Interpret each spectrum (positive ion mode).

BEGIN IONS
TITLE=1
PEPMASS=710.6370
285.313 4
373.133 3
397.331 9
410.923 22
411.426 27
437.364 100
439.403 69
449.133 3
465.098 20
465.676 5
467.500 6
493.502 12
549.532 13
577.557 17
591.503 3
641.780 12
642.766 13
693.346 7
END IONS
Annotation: Tentative composition C43H84NO6+. A better scan would help confirm this. (p = 0.66). RT 422 s.
Peaks:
397.331: C24H45O4+
437.364: C27H49O4+
493.502: C33H65O2+
577.557: C38H73O3+

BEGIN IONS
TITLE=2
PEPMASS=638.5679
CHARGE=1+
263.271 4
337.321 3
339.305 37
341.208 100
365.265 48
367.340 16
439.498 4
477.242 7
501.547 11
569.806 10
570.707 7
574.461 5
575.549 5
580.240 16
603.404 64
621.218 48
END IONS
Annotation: Tentative composition C39H76NO5+. A better scan would help confirm this. Much of the strong signal is not assigned to this ion. RT 430 s.

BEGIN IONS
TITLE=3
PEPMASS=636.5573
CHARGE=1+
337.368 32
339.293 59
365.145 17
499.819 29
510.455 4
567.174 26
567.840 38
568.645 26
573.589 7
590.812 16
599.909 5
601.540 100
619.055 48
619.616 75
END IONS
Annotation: Tentative composition C39H74NO5+. Much of the strong signal is not assigned to this ion. RT 451 s.

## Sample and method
Species: Mus musculus
MS platform: LTQ-FT Thermo Scientific
Preparation in this study: Lipid droplets isolated from mouse liver, lipids extracted, diluted 1:50 for TG and 1:3 for phospholipids; reverse-phase C18 UHPLC (Hypersil GOLD) with positive ESI on LTQ-FT Ultra.
Material: hepatocyte lipid droplets
Genotype: wild type
Treatment: fed high-fat diet
Method: TG positive mode LC-MS, LTQ ion trap
Data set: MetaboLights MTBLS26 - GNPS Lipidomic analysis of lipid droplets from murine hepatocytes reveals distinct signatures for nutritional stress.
